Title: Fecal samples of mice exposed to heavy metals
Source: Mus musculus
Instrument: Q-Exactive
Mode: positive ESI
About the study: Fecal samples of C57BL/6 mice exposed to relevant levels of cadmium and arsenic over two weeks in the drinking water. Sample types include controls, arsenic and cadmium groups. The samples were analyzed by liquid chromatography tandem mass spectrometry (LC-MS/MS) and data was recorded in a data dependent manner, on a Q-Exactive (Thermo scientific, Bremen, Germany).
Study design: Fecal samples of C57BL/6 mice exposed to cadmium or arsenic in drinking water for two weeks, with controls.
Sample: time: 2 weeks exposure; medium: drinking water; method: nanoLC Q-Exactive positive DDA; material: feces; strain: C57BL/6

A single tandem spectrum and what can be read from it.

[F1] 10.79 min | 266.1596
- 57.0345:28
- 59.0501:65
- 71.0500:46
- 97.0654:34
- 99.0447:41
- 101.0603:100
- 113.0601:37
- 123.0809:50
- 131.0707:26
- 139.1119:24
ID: The ion is C11H24NO6+. This scan alone may not settle the call.
Peak assignments: 139.1119 = C9H15O+ (C2H9NO5 lost) | 131.0707 = C6H11O3+ (C5H13NO3 lost) | 123.0809 = C8H11O+ (C3H13NO5 lost) | 113.0601 = C6H9O2+ (C5H15NO4 lost) | 101.0603 = C5H9O2+ (C6H15NO4 lost) | 99.0447 = C5H7O2+ (C6H17NO4 lost) | 97.0654 = C6H9O+ (C5H15NO5 lost) | 71.0500 = C4H7O+ (C7H17NO5 lost) | 59.0501 = C3H7O+ | 57.0345 = C3H5O+
